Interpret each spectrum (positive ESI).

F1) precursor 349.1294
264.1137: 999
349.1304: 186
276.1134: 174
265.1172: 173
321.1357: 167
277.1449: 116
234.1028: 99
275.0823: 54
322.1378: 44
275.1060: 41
Mass differences fit CO to 321.1357. Tentative formulas, best first: C19H17N4O3+, score 0.34. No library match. Eluted at 11.0 min.

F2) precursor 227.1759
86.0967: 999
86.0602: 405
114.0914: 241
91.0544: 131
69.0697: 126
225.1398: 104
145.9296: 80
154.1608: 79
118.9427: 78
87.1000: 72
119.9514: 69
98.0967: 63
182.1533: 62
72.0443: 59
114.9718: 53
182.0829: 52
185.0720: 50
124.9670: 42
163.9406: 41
Ion formula C12H23N2O2+; adduct and structure open. This scan alone may not settle the call. Confidence 0.97. Eluted at 11.0 min.
Ranked candidates: Leucylleucine, CC(C)CC(N)C(=O)NC(CC(C)C)C(=O)O as [M+H-H2O]+ 0.25; Cyclo-(Leu-Ile), CCC(C)C1N=C(O)C(CC(C)C)N=C1O as [M+H]+ 0.06; not listed 0.69
Assigned peaks: m/z 69.0697 C5H9+; m/z 72.0443 C3H6NO+; m/z 86.0602 C4H8NO+; m/z 86.0967 C5H12N+; m/z 91.0544 C7H7+; m/z 98.0967 C6H12N+; m/z 114.0914 C6H12NO+

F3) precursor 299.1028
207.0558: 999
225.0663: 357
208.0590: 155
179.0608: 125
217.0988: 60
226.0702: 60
Tentative formulas, best first: C16H15N2O4+, score 0.53. If right, neutral C16H14N2O4, [M+H]+. Assuming C16H15N2O4+: fragment formulas: 225.0663 C13H9N2O2+, 207.0558 C13H7N2O+, 179.0608 C12H7N2+. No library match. Eluted at 11.1 min.

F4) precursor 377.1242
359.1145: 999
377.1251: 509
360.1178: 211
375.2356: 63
Mass differences fit H2O to 359.1145. Tentative formulas, best first: C20H17N4O4+, score 0.71. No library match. Eluted at 11.1 min.

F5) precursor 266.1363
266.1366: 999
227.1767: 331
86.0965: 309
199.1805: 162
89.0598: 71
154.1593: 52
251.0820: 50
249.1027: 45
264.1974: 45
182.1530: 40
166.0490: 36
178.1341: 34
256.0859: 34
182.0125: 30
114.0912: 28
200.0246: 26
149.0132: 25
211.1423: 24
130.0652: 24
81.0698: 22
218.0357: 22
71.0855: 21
Ion formula C12H21NNaO4+; adduct and structure open. This ion alone may not settle the call. Eluted at 11.4 min.

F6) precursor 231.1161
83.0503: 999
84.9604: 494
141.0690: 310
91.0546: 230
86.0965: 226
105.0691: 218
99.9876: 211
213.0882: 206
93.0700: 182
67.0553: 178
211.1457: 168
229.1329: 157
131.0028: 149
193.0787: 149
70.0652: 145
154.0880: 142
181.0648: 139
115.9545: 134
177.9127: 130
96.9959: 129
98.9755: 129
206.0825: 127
Tentative composition C10H19N2O2S+. The call may need more than this one scan. Eluted at 11.6 min.

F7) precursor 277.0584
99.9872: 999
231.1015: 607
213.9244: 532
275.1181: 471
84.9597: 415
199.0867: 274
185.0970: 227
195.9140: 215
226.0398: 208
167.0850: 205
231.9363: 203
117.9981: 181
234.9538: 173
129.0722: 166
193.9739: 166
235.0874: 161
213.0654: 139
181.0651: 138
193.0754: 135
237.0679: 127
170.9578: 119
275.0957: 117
Ion formula C14H10N2NaO3+; adduct and structure open. This ion alone may not settle the call. Much of the strong signal is not assigned to this ion. Eluted at 11.7 min.

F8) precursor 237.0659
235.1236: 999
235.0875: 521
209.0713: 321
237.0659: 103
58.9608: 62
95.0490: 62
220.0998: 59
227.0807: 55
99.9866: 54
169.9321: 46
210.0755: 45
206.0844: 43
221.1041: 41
Ion formula C14H9N2O2+; adduct and structure open. This ion alone may not settle the call. Much of the strong signal is not assigned to this ion. Eluted at 11.7 min.

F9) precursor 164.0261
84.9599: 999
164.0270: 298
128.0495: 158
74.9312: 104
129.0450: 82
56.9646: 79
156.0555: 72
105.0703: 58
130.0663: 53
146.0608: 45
Tentative composition C9H7ClN+. Possibly formed in the source. Much of the strong signal is not assigned to this ion. Eluted at 11.8 min.

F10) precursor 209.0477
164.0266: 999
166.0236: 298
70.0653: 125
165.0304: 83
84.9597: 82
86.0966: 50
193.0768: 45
Likely formula C10H9ClN2O ([M+H]+, ion C10H10ClN2O+). Likely class: Indoles and derivatives. Confidence 0.81. Eluted at 11.8 min.
Assigned peaks: m/z 70.0653 C4H8N+; m/z 164.0266 C9H7ClN+

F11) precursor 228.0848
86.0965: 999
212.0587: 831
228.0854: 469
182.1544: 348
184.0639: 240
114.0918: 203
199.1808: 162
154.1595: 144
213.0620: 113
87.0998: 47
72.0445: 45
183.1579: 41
Small ions: 114.0918 C6H12NO+, 86.0965 C5H12N+. Possible markers: 86.0965 (leucine or isoleucine immonium). No confident formula. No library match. Eluted at 11.8 min.

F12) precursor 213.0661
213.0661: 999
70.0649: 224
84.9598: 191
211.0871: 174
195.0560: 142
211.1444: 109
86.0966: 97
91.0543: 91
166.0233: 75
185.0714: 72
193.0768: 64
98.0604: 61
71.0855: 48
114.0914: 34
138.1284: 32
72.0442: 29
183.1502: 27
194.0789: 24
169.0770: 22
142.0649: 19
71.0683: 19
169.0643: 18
Mass differences fit H2O to 195.0560, CO to 185.0714. Small ions: 169.0770 C11H9N2+, 142.0649 C10H8N+, 91.0543 C7H7+, 72.0442 C3H6NO+, 71.0855 C5H11+. Possible markers: 91.0543 (benzyl or tropylium). No confident formula. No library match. Eluted at 11.9 min.

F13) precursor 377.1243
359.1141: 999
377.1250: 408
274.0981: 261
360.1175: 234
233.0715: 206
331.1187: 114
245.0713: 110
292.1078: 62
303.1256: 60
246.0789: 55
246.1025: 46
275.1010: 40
Mass differences fit H2O to 359.1141. Tentative formulas, best first: C20H17N4O4+, score 0.83. Assuming C20H17N4O4+: fragment formulas: 359.1141 C20H15N4O3+, 331.1187 C19H15N4O2+, 303.1256 C18H15N4O+, 292.1078 C17H14N3O2+, 274.0981 C17H12N3O+, 246.1025 C16H12N3+, 245.0713 C16H9N2O+, 233.0715 C15H9N2O+. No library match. Eluted at 11.9 min.

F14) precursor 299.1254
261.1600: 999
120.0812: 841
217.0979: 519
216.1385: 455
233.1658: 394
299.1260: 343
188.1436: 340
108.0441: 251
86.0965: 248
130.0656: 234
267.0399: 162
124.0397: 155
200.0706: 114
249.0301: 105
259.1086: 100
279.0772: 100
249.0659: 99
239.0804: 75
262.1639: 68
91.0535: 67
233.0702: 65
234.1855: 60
Likely calcium adduct ion: CaC10H24N2O4Na+. Confidence 0.55. Eluted at 12.0 min.

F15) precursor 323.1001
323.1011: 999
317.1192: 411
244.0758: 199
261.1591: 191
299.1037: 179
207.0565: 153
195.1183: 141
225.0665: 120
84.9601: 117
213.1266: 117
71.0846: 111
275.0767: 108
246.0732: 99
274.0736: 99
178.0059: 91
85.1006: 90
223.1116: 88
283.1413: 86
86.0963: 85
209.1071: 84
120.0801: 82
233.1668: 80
Small ions: 86.0963 C5H12N+. Possible markers: 86.0963 (leucine or isoleucine immonium). No confident formula. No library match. Eluted at 12.0 min.

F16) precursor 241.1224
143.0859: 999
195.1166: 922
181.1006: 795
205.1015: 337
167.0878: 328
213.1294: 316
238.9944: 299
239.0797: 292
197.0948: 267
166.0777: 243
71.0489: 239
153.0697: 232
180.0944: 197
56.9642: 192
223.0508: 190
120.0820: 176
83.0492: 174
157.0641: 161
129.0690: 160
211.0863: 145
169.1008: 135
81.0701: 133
Mass differences fit CO to 213.1294, 2 H2O to 205.1015, CH2O2 to 195.1166. Small ions: 143.0859 C11H11+, 83.0492 C5H7O+, 81.0701 C6H9+. No confident formula. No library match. Eluted at 12.0 min.

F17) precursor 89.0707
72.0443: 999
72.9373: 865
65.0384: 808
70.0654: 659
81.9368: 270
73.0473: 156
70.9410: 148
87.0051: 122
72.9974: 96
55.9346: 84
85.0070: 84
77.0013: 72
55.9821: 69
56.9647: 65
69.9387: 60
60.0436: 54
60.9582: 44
Tentative composition C3H9N2O+. Possibly formed in the source. Much of the strong signal is not assigned to this ion. Eluted at 12.2 min.

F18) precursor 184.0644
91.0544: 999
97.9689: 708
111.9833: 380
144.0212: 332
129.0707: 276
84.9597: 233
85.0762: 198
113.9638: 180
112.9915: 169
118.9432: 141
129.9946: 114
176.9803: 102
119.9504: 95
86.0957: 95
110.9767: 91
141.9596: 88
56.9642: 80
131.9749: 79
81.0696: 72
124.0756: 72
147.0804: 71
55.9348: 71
Small ions: 91.0544 C7H7+, 81.0696 C6H9+. Possible markers: 91.0544 (benzyl or tropylium). No confident formula. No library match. Eluted at 12.2 min.

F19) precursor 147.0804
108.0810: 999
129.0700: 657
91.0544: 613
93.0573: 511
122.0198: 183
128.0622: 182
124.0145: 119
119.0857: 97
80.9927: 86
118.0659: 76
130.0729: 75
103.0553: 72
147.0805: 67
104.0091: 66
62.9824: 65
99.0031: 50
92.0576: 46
Ion formula C10H11O+; adduct and structure open. Much of the strong signal is not assigned to this ion. Eluted at 12.2 min.

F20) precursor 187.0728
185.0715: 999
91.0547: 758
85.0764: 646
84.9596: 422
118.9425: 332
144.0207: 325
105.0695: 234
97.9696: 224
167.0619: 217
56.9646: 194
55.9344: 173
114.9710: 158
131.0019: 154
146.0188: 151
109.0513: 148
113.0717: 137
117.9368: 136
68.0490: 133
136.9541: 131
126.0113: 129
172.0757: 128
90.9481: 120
Mass differences fit C2H2O3 to 113.0717. Small ions: 113.0717 C5H9N2O+, 105.0695 C8H9+, 91.0547 C7H7+, 85.0764 C4H9N2+, 68.0490 C4H6N+. Possible markers: 91.0547 (benzyl or tropylium). No confident formula. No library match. Eluted at 12.2 min.

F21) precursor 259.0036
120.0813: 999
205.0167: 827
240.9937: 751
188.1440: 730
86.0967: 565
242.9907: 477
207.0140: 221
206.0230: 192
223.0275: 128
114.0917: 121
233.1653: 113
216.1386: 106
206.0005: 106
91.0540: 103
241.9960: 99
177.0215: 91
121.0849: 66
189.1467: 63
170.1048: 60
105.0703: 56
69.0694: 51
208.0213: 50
Likely formula C10H8Cl2N2O2 ([M+H]+, ion C10H9Cl2N2O2+). Much of the strong signal is not assigned to this ion. Eluted at 12.2 min.

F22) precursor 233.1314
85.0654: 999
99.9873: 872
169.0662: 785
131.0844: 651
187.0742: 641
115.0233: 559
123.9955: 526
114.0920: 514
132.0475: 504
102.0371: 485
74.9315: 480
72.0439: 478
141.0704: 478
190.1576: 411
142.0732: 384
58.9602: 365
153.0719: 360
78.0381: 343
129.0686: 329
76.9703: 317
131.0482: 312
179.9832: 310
Small ions: 141.0704 C11H9+, 114.0920 C6H12NO+, 85.0654 C5H9O+, 72.0439 C3H6NO+. No confident formula. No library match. Eluted at 12.4 min.

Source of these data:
Organism: Pseudomonas aurantiaca
MS platform: maXis
Preparation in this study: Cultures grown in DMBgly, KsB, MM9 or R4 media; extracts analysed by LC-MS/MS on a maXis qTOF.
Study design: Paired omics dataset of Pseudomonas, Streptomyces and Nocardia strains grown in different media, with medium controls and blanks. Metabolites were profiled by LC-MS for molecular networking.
Sample: strain: PB-St2; medium: KsB
Title: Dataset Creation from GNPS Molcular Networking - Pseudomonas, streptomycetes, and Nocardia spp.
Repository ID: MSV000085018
